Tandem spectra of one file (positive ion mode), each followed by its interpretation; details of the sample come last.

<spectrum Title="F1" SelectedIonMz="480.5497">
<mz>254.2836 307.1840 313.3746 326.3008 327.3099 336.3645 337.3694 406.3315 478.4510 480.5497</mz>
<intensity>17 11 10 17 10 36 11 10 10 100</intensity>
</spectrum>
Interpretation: Tentative composition C33H70N+. RT 616 s.

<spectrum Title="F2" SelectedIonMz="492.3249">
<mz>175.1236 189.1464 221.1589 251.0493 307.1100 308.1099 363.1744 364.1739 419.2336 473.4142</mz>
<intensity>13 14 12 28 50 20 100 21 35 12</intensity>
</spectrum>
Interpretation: Tentative composition C28H47NO4P+. Another ion of the same compound would help confirm this. RT 497 s.

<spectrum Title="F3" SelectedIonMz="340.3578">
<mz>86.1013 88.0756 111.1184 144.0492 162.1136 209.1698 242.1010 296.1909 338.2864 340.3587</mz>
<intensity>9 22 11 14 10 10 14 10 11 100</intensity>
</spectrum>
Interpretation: By mass alone: 88.0756 C4H10NO+. Formula: undetermined. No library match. RT 607 s.

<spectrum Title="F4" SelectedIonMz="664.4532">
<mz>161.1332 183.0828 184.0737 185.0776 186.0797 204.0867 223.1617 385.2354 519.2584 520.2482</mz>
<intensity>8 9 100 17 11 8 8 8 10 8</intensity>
<ann>"C12H17+" "" "" "" "" "C8H14NO5+" "" "C17H38O7P+" "" ""</ann>
</spectrum>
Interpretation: Probably PC 26:1;O, C34H66NO9P, as [M+H]+. Confidence 0.75. RT 501 s.

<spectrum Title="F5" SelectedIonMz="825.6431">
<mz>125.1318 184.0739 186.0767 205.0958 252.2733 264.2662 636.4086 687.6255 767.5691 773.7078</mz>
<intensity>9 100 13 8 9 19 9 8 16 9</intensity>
<ann>"C9H17+" "" "" "C11H13N2O2+" "" "C18H34N+" "" "" "C43H80N2O7P+ loss of C4H10" ""</ann>
</spectrum>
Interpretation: A weak lead: SM 42:4;O3, C47H89N2O7P, [M+H]+. This scan alone may not settle the call. Confidence 0.68. RT 477 s.

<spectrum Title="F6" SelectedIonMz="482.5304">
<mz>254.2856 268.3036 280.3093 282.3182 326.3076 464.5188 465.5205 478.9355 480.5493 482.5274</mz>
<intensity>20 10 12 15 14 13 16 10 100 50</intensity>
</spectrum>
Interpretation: Precursor loses H2O to 464.5188. Formula: undetermined. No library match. RT 620 s.

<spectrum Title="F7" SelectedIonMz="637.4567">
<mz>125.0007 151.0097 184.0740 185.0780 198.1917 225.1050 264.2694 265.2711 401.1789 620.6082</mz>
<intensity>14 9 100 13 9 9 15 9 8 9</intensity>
<ann>"C2H6O4P+" "" "" "" "" "" "C18H34N+" "" "" ""</ann>
</spectrum>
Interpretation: Ion C32H66N2O8P+, likely [M+NH4]+ of C32H62NO8P; structure open. Confidence 0.75. RT 533 s.
Possible structures for C32H66N2O8P [M]+ (probability): CCCCCCCCCCCCCCCCCC(=O)OCC(COP(=O)(O)OCC[N+](C)(C)C)OC(=O)CCCCCN: 0.04; something else: 0.96

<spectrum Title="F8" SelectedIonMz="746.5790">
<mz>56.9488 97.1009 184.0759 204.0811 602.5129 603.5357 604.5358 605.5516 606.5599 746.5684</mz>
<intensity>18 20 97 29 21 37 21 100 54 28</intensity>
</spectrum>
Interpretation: By mass alone: 97.1009 C7H13+. Ranked ion formulas (unconfirmed): C41H80NO10+ (76% of fragment height). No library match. RT 470 s.

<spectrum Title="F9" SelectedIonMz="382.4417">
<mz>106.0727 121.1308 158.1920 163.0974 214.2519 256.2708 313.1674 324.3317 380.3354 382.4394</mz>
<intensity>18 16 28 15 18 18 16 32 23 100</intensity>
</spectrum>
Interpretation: Formula: undetermined. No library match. RT 580 s.

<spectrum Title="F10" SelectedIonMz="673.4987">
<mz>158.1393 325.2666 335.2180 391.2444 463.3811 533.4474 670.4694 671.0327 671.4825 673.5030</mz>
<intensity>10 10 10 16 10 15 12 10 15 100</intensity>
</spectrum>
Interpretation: Tentative composition C39H70NaO7+. Another ion of the same compound would help confirm this. RT 626 s.

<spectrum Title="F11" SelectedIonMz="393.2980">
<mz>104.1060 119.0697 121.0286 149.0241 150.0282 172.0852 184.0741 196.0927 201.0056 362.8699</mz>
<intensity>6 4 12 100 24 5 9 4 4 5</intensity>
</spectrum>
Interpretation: Tentative composition C22H42NaO4+. This scan alone may not settle the call. RT 586 s.

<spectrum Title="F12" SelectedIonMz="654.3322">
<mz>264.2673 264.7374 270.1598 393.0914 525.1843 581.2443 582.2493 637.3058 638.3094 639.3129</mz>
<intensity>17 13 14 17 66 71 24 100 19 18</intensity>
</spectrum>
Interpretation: Tentative composition C33H54NO8P2+. The call may need more than this one scan. RT 520 s.

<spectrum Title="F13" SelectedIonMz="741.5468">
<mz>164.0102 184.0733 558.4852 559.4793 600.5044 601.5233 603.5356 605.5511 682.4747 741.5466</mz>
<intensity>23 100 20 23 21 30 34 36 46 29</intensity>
<ann>"" "" "" "" "" "" "" "" "C36H70NNaO7P+ loss of C3H9N" "C39H79N2NaO7P+ (precursor)"</ann>
</spectrum>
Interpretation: Tentative composition C39H79N2NaO7P+. This scan alone may not settle the call. Confidence 0.62. RT 533 s.

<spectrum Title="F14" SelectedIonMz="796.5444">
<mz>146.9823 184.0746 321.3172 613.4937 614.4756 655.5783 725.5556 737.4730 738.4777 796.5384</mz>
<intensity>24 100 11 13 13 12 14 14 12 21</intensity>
<ann>"C4H4O4P+" "C12H10NO+" "" "" "" "" "" "C41H70O9P+ loss of C3H9N" "" "C44H79NO9P+ (precursor)"</ann>
</spectrum>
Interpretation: Tentative composition C44H79NO9P+. Confidence 0.62. RT 601 s.

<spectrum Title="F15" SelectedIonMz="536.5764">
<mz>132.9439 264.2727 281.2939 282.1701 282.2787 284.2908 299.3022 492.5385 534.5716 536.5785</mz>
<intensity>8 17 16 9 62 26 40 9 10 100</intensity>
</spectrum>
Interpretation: Tentative composition C36H74NO+. This scan alone may not settle the call. RT 626 s.

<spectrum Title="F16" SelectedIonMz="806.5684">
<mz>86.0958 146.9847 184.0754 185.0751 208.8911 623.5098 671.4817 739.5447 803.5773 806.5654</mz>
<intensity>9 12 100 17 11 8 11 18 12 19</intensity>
<ann>"C5H12N+" "C4H4O4P+" "C12H10NO+" "" "" "" "" "" "" "C46H81NO8P+ (precursor)"</ann>
</spectrum>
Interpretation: Ion C46H81NO8P+, likely [M+H]+ of C46H80NO8P; structure open. Likely class: Glycerophospholipids. Confidence 0.82. RT 646 s.

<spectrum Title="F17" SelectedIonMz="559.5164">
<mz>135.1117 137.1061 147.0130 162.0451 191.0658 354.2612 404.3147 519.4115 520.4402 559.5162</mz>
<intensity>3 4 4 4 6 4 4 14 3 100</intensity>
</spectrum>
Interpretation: Tentative composition C34H68N2NaO2+. Another ion of the same compound would help confirm this. RT 628 s.

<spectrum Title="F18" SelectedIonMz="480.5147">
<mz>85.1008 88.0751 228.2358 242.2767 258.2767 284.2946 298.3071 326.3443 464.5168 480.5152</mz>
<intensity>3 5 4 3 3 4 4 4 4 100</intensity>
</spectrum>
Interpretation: Tentative composition C32H66NO+. This scan alone may not settle the call. RT 644 s.

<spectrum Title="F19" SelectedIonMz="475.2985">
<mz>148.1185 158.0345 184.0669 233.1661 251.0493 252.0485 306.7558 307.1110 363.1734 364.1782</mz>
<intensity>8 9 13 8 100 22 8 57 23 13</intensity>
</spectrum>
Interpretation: Tentative composition C28H44O4P+. This scan alone may not settle the call. RT 497 s.

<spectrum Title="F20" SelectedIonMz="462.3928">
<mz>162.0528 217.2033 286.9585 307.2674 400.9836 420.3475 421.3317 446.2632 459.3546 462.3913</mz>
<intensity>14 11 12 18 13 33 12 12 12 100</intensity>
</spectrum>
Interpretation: Tentative composition C27H53NNaO3+. Another ion of the same compound would help confirm this. RT 630 s.

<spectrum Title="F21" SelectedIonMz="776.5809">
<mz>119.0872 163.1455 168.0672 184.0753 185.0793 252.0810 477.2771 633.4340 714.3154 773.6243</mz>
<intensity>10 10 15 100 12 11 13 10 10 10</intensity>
<ann>"" "" "" "C12H10NO+" "" "" "" "" "" ""</ann>
</spectrum>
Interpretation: A weak lead: PC 34:1;O, C42H82NO9P, [M+H]+. Confidence 0.58. RT 473 s.

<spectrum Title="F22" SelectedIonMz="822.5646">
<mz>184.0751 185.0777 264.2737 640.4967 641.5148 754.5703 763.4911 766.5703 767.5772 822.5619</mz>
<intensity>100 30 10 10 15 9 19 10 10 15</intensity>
<ann>"C12H10NO+" "" "" "" "" "" "C43H72O9P+ loss of C3H9N" "C44H81NO7P+ loss of C2O2" "" ""</ann>
</spectrum>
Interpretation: Ion C46H81NO9P+, likely [M+H]+ of C46H80NO9P; structure open. Likely class: Glycerophospholipids. Confidence 0.75. RT 559 s.

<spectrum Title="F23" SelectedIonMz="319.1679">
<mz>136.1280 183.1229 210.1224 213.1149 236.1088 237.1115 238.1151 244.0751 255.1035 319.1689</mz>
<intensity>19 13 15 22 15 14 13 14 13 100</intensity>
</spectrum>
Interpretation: Tentative composition C20H24NaO2+. Another ion of the same compound would help confirm this. Much of the strong signal is not assigned to this ion. RT 644 s.

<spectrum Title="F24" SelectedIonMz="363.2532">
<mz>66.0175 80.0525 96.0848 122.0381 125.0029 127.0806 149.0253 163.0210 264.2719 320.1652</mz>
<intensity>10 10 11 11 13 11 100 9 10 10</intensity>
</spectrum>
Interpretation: Tentative composition C22H35O4+. Much of the strong signal is not assigned to this ion. RT 553 s.

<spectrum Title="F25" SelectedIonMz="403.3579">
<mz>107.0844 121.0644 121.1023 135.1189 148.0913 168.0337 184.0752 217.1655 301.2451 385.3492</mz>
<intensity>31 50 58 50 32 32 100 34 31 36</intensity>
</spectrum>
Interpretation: Formula: undetermined. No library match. RT 519 s.

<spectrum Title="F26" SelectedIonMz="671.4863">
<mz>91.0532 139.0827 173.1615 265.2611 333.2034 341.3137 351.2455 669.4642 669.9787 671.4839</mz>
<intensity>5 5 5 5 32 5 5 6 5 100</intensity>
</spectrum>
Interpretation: Formula: undetermined. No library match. RT 639 s.

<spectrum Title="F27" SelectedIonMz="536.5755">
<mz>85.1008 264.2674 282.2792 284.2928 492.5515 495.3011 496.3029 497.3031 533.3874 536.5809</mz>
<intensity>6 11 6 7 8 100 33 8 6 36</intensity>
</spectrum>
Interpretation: Tentative composition C36H74NO+. This scan alone may not settle the call. Much of the strong signal is not assigned to this ion. RT 586 s.

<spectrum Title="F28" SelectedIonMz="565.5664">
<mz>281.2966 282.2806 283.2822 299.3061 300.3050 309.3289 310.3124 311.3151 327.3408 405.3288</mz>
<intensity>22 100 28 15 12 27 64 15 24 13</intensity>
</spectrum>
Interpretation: Tentative composition C36H73N2O2+. RT 627 s.

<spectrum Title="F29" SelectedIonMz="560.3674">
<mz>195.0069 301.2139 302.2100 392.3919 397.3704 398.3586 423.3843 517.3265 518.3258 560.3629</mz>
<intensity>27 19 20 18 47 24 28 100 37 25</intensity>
<ann>"" "" "" "" "" "C24H48NO3+" "" "C25H51NaO7P+ loss of C2H5N" "" "C27H56NNaO7P+ (precursor)"</ann>
</spectrum>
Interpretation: A weak lead: LPE 22:0, C27H56NO7P, [M+Na]+. Confidence 0.60. RT 534 s.

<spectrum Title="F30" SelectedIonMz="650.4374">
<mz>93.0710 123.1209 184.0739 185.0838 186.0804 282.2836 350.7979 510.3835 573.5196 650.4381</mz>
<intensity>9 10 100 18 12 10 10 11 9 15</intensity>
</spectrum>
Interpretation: Ion C33H65NO9P+, likely [M+H]+ of C33H64NO9P; structure open. Likely class: Glycerophospholipids. Confidence 0.75. RT 467 s.

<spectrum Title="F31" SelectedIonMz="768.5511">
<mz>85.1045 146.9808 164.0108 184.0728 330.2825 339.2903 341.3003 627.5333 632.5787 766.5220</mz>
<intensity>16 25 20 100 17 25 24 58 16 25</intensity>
<ann>"" "" "C4H7NO4P+" "C5H15NO4P+" "" "" "" "C41H71O4+" "" ""</ann>
</spectrum>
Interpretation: Tentative composition C43H79NO8P+. Likely class: Glycerophospholipids. Confidence 0.82. RT 631 s.

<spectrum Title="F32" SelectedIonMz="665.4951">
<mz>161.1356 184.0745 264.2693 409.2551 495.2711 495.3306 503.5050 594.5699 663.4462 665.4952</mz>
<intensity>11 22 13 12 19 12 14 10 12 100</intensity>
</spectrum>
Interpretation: Tentative composition C35H71NO8P+. The selected precursor is its M+1 isotope peak. RT 568 s.

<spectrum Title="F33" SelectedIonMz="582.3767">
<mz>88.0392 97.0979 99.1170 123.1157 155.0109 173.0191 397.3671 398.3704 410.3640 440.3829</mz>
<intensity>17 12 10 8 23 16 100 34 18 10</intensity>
<ann>"C3H6NO2+" "" "C7H15+" "C9H15+" "" "C3H10O6P+" "C25H49O3+" "" "C25H48NO3+" ""</ann>
</spectrum>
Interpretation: A weak lead: LPS 22:0, C28H56NO9P, [M+H]+. Confidence 0.52. RT 527 s.

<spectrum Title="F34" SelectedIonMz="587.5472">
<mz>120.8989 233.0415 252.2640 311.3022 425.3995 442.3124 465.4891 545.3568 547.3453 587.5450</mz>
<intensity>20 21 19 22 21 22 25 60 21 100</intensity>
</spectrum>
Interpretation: Tentative composition C36H72N2NaO2+. Another ion of the same compound would help confirm this. RT 612 s.

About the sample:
Study organism: Homo sapiens
Mass spectrometer: maXis
Study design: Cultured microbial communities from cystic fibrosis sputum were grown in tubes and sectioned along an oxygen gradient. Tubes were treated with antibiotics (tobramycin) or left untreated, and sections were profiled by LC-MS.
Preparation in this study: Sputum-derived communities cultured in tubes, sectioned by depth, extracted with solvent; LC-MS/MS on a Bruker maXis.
Sample metadata: material: sputum culture section
Dataset: 3D WinCF Tubes
